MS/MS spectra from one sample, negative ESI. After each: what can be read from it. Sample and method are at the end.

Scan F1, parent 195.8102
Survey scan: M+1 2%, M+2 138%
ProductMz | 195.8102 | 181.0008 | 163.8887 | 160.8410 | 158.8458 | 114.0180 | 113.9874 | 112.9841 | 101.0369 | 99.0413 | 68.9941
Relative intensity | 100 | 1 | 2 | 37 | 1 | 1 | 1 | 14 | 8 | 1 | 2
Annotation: Reads as inorganic or metal-containing ion. Elutes at 2119 s. Collision energy 21.5.

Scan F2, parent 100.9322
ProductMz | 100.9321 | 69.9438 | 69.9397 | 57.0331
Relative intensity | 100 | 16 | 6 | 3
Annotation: Reads as inorganic or metal-containing ion. A better scan would help confirm this. Elutes at 2119 s. Collision energy 21.5.

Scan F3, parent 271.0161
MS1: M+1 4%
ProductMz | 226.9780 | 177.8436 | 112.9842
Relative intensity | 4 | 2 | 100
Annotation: Reads as inorganic or metal-containing ion. A better scan would help confirm this. Elutes at 2119 s. Collision energy 21.5.

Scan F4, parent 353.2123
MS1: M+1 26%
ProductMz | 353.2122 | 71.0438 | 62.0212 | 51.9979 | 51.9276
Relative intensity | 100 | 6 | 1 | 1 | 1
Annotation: Best ion formula, uncertain: C23H29O3-. A better scan would help confirm this. Elutes at 2120 s. Collision energy 21.5.

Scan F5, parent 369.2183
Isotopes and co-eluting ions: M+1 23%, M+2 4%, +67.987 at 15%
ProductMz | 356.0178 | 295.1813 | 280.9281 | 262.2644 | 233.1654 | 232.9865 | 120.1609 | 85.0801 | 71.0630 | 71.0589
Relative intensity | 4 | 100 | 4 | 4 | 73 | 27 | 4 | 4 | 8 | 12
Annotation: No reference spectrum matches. Formula candidates: C22H29N2O3- (score 0.79, explains 46%). Top candidate: [M-H]- of C22H30N2O3. Assuming C22H29N2O3-: assigned ions: 295.1813 C19H23N2O-, 233.1654 C14H21N2O-. Elutes at 2121 s. Collision energy 21.5.

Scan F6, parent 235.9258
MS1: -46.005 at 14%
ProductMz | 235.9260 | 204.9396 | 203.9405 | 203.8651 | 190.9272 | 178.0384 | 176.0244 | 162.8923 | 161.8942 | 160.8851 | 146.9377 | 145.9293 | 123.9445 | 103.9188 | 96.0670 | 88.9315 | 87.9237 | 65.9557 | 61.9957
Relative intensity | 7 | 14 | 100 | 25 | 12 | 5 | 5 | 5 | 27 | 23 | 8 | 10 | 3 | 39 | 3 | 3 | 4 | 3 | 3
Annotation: Reads as inorganic or metal-containing ion. Elutes at 2121 s. Collision energy 21.5.

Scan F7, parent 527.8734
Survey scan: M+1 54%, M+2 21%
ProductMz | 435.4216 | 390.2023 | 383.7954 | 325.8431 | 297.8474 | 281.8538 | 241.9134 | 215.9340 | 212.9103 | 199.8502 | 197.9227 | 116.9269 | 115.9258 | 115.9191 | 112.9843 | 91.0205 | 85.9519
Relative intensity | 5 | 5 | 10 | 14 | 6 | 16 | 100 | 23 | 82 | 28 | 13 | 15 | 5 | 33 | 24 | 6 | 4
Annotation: Reads as inorganic or metal-containing ion. Elutes at 2121 s. Collision energy 21.5.

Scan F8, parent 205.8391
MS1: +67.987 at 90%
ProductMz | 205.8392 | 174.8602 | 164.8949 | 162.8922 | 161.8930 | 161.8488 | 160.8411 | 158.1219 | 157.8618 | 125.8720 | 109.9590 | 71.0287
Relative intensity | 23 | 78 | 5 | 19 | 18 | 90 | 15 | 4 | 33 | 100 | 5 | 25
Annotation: Reads as inorganic or metal-containing ion. Elutes at 2121 s. Collision energy 21.5.

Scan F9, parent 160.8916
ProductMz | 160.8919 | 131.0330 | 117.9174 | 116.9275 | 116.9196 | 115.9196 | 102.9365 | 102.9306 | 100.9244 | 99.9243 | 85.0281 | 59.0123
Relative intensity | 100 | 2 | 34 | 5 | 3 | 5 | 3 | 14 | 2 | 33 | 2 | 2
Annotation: Reads as inorganic or metal-containing ion. The spectrum may be mixed. Elutes at 2121 s. Collision energy 21.5.

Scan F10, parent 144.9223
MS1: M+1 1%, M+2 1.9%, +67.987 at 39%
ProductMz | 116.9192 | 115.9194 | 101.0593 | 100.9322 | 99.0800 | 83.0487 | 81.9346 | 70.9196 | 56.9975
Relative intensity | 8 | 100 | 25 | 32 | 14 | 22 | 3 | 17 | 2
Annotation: Reads as inorganic or metal-containing ion. Elutes at 2122 s. Collision energy 21.5.

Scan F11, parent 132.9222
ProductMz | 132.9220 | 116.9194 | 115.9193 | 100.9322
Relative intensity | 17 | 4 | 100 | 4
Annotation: Reads as inorganic or metal-containing ion. A better scan would help confirm this. Elutes at 2122 s. Collision energy 21.5.

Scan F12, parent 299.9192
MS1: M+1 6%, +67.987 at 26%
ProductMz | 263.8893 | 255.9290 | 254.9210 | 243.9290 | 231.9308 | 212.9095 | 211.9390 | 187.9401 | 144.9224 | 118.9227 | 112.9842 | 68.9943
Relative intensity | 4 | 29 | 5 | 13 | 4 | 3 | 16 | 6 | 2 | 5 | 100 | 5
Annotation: Reads as inorganic or metal-containing ion. Elutes at 2122 s. Collision energy 21.5.

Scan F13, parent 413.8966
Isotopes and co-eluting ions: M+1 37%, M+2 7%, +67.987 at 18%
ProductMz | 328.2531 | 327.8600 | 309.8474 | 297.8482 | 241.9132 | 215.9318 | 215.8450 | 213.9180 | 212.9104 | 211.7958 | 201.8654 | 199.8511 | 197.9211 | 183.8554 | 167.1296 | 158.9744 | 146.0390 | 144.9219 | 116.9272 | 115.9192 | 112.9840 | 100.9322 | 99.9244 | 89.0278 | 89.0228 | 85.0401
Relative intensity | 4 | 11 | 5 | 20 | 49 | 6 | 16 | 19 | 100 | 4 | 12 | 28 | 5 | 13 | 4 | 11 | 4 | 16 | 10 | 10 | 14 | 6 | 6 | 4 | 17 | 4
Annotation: Reads as inorganic or metal-containing ion. Elutes at 2123 s. Collision energy 21.5.

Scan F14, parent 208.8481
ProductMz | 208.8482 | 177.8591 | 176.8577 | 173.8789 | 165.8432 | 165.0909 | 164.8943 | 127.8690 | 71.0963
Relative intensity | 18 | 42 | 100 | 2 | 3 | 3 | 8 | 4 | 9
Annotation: Reads as inorganic or metal-containing ion. Elutes at 2123 s. Collision energy 21.5.

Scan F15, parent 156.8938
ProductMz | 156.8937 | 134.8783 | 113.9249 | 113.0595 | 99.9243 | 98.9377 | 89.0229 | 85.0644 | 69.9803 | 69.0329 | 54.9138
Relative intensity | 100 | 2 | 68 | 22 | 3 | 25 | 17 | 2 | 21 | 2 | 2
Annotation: Reads as inorganic or metal-containing ion. The spectrum may be mixed. Elutes at 2123 s. Collision energy 21.5.

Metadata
Organism: Solanum lycopersicum
Instrument: Thermo Q Exactive Plus Orbitrap
Material: roots
Strain: Moneymaker
Extract: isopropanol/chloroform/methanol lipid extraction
Method: C30 reversed phase, negative mode
Treatment: hypoxia (48 h waterlogging)
Run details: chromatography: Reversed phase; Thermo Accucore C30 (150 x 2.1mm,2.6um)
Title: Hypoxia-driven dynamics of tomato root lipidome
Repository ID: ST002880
